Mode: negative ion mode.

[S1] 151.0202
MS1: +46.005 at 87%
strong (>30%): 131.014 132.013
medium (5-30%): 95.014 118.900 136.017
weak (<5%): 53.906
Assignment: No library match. No formula scored well. Mass differences fit HF to 131.014. Observed at 12.7 min. CE 40.

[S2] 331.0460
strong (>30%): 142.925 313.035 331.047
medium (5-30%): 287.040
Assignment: Likely inorganic or metal-containing ion. This scan alone may not settle the call. The spectrum may be mixed. Observed at 12.8 min. CE 40.

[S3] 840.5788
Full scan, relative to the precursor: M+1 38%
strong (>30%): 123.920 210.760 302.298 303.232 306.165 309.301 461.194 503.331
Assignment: Ion formula probably C46H83NO10P-. Observed at 12.7 min. CE 40.

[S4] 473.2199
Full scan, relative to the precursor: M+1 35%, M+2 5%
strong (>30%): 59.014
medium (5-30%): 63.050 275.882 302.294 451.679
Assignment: Ion formula probably C26H33O8-. This scan alone may not settle the call. Observed at 12.8 min. CE 40.
Peaks: 59.014 C2H3O2-

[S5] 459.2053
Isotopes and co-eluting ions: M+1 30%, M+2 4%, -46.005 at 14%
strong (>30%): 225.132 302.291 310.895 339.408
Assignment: Ion formula probably C25H31O8-. This scan alone may not settle the call. Some main peaks are unassigned, so the spectrum may be mixed. Observed at 12.7 min. CE 40.

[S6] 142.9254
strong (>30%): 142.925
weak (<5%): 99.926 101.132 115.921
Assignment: Likely formula C3HBrN2 ([M-H]-, ion C3BrN2-). Observed at 12.8 min. CE 40.

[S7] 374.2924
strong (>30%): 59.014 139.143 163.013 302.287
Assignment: Ion formula probably C20H40NO5-. Observed at 12.8 min. CE 40.

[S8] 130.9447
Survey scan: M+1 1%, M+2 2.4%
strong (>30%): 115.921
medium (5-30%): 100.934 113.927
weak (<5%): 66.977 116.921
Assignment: Likely inorganic or metal-containing ion. Observed at 12.8 min. CE 40.

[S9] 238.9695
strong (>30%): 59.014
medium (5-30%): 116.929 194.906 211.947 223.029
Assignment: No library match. Candidate ion formulas, none certain: C6H7O6S2- (score 0.20, explains 40%). The spectrum may be mixed. Observed at 12.7 min. CE 40.

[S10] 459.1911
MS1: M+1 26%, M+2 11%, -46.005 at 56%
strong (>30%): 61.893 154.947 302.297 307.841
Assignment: Ion formula probably C23H23N8O3-. Some main peaks are unassigned, so the spectrum may be mixed. Observed at 12.8 min. CE 40.

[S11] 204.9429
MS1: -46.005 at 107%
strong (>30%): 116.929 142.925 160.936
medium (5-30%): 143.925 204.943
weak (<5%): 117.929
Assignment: Likely inorganic or metal-containing ion. Observed at 12.8 min. CE 40.

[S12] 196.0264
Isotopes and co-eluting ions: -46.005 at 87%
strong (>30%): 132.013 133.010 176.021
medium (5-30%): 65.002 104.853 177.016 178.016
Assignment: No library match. No formula scored well. Mass differences fit H2O to 178.016, HF to 176.021. Observed at 12.7 min. CE 40.

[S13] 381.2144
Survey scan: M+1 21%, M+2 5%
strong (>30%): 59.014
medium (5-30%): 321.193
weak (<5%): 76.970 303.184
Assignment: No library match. Candidate ion formulas, none certain: C17H33O9- (score 0.66, explains 75%). Under C17H33O9-: main product ions: 321.193 C15H29O7-, 59.014 C2H3O2-. Mass differences fit C2H4O2 to 321.193. Observed at 12.8 min. CE 40.

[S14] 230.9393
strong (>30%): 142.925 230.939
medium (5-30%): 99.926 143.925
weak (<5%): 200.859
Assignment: Likely inorganic or metal-containing ion. Observed at 12.8 min. CE 40.

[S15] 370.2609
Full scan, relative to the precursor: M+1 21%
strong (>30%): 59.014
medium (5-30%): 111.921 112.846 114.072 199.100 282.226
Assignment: Ion formula probably C20H36NO5-. Observed at 12.8 min. CE 40.
Peaks: 59.014 C2H3O2- | 199.100 C13H13NO-•

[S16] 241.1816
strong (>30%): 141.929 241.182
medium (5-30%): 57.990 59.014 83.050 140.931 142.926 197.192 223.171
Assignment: Likely formula C14H26O3 ([M-H]-, ion C14H25O3-). The spectrum may be mixed. Observed at 12.8 min. CE 40.

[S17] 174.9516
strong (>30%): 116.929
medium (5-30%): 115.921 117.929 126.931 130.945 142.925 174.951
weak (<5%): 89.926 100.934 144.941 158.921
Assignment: Likely inorganic or metal-containing ion. Observed at 12.7 min. CE 40.

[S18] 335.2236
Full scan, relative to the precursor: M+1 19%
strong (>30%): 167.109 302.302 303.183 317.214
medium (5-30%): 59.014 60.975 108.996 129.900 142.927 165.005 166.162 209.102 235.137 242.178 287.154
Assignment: Ion formula probably C20H31O4-. Some main peaks are unassigned, so the spectrum may be mixed. Observed at 12.7 min. CE 40.

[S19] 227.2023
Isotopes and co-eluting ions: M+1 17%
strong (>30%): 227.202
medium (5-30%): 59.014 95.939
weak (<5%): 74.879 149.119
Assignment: Likely formula C14H28O2 ([M-H]-, ion C14H27O2-). Observed at 12.8 min. CE 40.

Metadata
Instrument: Thermo Q Exactive HF hybrid Orbitrap
Preparation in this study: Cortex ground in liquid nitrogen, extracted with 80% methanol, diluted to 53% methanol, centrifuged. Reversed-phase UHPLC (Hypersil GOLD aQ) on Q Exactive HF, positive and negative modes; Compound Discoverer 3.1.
Run type: pooled QC
Sample metadata: chromatography: Reversed phase; Thermo Hypersil GOLD aQ (100 x 2.1mm,1.9um); material: Brain cortex
Dataset: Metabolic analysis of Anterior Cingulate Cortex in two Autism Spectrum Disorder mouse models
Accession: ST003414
